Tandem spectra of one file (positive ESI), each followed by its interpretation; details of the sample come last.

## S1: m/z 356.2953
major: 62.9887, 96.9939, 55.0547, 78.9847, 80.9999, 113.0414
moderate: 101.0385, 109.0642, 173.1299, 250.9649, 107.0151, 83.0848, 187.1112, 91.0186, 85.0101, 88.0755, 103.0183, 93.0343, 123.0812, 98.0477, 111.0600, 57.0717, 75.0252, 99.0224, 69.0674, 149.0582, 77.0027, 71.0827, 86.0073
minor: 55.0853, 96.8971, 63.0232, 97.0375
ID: Fragments with one fitting formula: 109.0642 C7H9O+, 101.0385 C8H5+, 88.0755 C4H10NO+, 83.0848 C6H11+, 55.0547 C4H7+. It comes off at 34.6 min.

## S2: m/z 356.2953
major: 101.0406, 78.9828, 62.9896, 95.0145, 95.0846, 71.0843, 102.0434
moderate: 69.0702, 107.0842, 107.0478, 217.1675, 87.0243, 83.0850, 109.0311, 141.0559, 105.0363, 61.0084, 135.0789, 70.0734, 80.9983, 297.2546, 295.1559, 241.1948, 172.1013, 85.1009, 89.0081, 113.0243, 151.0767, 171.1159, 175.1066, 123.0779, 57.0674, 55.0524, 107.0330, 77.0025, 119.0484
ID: Fragments with one fitting formula: 171.1159 C13H15+, 107.0842 C8H11+, 95.0846 C7H11+, 85.1009 C6H13+, 83.0850 C6H11+, 71.0843 C5H11+, 69.0702 C5H9+. Ranked ion formulas (unconfirmed): C21H42NOS+, score 0.40. It comes off at 34.6 min.

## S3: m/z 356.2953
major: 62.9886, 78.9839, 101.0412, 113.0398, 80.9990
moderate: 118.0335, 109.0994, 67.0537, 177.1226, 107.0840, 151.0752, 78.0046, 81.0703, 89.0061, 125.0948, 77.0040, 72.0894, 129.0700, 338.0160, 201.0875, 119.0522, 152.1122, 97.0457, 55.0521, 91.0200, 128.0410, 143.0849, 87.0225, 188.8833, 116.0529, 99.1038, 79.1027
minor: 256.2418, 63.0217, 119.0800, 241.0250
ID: Fragments with one fitting formula: 143.0849 C11H11+, 107.0840 C8H11+, 81.0703 C6H9+, 67.0537 C5H7+. It comes off at 34.6 min.

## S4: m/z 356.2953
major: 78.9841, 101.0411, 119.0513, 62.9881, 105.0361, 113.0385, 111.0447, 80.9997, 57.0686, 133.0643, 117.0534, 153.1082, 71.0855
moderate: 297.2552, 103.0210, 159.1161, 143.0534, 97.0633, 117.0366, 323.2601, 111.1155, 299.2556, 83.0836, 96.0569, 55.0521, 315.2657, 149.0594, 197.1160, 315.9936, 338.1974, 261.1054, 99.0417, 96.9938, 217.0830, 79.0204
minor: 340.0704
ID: Fragments with one fitting formula: 159.1161 C12H15+, 117.0534 C5H9O3+, 113.0385 C9H5+, 111.1155 C8H15+, 71.0855 C5H11+, 57.0686 C4H9+. It comes off at 34.7 min.

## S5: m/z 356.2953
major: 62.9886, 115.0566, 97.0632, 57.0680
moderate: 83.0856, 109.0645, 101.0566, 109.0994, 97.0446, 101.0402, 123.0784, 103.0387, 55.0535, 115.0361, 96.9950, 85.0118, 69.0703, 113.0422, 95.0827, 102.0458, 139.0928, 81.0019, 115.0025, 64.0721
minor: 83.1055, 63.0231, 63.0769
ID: Ranked ion formulas (unconfirmed): C21H42NOS+, score 0.58. The first would be C21H41NOS as [M+H]+. Assuming C21H42NOS+: main product ions: 115.0566 C6H11S+, 97.0632 C6H9O+, 62.9886 CH3OS+. It comes off at 34.7 min.

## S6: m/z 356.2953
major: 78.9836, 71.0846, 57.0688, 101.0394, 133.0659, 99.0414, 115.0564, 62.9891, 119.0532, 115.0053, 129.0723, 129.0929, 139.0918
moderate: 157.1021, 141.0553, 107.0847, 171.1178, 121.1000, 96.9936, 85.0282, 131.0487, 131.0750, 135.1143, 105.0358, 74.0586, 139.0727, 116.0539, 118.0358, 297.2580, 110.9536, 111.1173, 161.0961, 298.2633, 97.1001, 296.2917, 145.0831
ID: Fragments with one fitting formula: 121.1000 C9H13+, 107.0847 C8H11+, 97.1001 C7H13+, 85.0282 C4H5O2+, 74.0586 C3H8NO+, 71.0846 C5H11+, 57.0688 C4H9+. It comes off at 34.8 min.

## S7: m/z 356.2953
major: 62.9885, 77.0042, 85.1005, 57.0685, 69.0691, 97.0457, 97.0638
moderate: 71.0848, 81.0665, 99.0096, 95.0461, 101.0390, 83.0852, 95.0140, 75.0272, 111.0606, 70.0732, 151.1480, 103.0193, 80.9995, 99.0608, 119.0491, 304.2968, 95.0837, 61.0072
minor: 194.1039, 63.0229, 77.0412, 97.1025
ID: Fragments with one fitting formula: 85.1005 C6H13+, 83.0852 C6H11+, 71.0848 C5H11+, 69.0691 C5H9+, 57.0685 C4H9+. Ranked ion formulas (unconfirmed): C21H42NOS+, score 0.67. The first would be C21H41NOS as [M+H]+. It comes off at 34.8 min.

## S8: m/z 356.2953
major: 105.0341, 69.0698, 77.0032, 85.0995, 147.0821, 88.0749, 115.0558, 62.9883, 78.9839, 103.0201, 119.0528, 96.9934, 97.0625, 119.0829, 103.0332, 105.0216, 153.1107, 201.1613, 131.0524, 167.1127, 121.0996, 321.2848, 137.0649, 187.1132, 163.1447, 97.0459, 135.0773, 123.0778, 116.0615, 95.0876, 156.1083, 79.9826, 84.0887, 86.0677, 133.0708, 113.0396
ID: Fragments with one fitting formula: 121.0996 C9H13+, 88.0749 C4H10NO+, 85.0995 C6H13+, 69.0698 C5H9+. It comes off at 34.8 min.

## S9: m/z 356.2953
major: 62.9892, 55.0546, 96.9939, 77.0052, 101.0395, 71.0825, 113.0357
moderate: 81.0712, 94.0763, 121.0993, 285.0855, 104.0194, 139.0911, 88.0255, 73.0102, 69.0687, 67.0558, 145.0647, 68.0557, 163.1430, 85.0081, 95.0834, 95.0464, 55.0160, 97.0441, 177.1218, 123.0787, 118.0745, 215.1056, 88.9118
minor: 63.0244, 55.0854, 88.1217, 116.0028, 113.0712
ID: Fragment formulas: 62.9892 CH3OS+, 55.0546 C4H7+. Tentative composition C21H42NOS+. It comes off at 34.8 min.

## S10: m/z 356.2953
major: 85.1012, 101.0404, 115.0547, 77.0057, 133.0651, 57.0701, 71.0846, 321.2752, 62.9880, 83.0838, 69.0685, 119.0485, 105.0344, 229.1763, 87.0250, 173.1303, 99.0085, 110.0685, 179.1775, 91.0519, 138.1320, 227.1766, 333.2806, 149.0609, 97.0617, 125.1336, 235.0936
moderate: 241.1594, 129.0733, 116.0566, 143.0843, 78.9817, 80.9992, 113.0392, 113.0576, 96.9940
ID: Fragments with one fitting formula: 143.0843 C11H11+, 85.1012 C6H13+, 83.0838 C6H11+, 71.0846 C5H11+, 69.0685 C5H9+, 57.0701 C4H9+. It comes off at 34.9 min.

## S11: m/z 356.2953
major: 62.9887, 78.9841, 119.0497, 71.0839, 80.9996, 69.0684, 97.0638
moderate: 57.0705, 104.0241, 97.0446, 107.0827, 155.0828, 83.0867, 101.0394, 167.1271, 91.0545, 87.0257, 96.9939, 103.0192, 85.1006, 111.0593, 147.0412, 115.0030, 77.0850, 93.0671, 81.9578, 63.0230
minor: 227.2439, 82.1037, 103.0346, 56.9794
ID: Fragments with one fitting formula: 91.0545 C7H7+, 85.1006 C6H13+, 71.0839 C5H11+, 69.0684 C5H9+, 63.0230 C5H3+. It comes off at 34.9 min.

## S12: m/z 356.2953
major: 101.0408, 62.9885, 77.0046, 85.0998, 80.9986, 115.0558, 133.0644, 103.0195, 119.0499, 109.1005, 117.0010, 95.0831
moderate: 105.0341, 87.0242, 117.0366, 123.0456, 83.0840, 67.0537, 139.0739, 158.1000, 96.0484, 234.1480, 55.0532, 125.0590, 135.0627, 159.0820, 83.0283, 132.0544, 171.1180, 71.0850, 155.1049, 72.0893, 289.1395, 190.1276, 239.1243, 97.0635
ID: Fragments with one fitting formula: 109.1005 C8H13+, 85.0998 C6H13+, 83.0840 C6H11+, 71.0850 C5H11+, 67.0537 C5H7+, 55.0532 C4H7+. Ranked ion formulas (unconfirmed): C21H42NOS+, score 0.59. The first would be C21H41NOS as [M+H]+. It comes off at 35.0 min.

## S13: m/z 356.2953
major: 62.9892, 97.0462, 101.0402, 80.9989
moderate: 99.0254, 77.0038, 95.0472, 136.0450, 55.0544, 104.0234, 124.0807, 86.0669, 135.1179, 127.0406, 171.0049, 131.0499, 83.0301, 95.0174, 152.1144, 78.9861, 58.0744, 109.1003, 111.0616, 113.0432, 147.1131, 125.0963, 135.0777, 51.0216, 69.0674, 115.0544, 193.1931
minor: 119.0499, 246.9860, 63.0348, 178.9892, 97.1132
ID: Fragments with one fitting formula: 109.1003 C8H13+, 55.0544 C4H7+. Ranked ion formulas (unconfirmed): C21H42NOS+, score 0.13. It comes off at 35.0 min.

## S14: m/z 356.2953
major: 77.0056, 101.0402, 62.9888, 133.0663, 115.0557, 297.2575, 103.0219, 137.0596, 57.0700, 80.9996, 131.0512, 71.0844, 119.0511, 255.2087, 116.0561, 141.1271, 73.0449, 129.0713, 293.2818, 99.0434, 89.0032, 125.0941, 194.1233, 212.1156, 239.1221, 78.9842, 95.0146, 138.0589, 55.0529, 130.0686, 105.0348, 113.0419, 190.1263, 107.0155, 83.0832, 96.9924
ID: Ranked ion formulas (unconfirmed): C21H42NOS+, score 0.78. The first would be C21H41NOS as [M+H]+. Assuming C21H42NOS+: fragments: 297.2575 C19H37S+, 133.0663 C6H13OS+, 115.0557 C6H11S+, 101.0402 C5H9S+, 77.0056 C2H5OS+, 62.9888 CH3OS+. It comes off at 35.0 min.

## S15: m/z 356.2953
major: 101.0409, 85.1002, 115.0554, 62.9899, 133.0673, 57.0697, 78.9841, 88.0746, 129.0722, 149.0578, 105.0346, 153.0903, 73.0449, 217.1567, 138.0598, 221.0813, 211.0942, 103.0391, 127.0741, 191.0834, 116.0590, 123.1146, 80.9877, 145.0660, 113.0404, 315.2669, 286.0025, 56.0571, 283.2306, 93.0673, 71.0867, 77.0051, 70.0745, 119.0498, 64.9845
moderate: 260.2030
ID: Fragments with one fitting formula: 103.0391 C4H7O3+, 88.0746 C4H10NO+, 85.1002 C6H13+, 57.0697 C4H9+. It comes off at 35.1 min.

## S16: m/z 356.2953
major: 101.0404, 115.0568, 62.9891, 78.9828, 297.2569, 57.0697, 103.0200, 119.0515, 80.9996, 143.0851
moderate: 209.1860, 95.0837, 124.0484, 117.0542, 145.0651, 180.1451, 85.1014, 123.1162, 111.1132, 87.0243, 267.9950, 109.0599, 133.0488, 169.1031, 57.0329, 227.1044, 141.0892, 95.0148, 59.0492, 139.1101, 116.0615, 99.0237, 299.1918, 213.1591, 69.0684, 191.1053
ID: Fragments with one fitting formula: 143.0851 C11H11+, 123.1162 C9H15+, 85.1014 C6H13+, 69.0684 C5H9+, 59.0492 C3H7O+, 57.0697 C4H9+, 57.0329 C3H5O+. Ranked ion formulas (unconfirmed): C21H42NOS+, score 0.57. The first would be C21H41NOS as [M+H]+. It comes off at 35.2 min.

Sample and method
Source: Brachypodium distachyon
Acquired on: 6520 Quadrupole Time-of-Flight LC/MS
Preparation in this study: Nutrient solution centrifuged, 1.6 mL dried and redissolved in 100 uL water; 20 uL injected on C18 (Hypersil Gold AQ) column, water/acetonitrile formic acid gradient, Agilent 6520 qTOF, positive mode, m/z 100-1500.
Material: plant growth solution
Strain: Bd21 and SBW25
Data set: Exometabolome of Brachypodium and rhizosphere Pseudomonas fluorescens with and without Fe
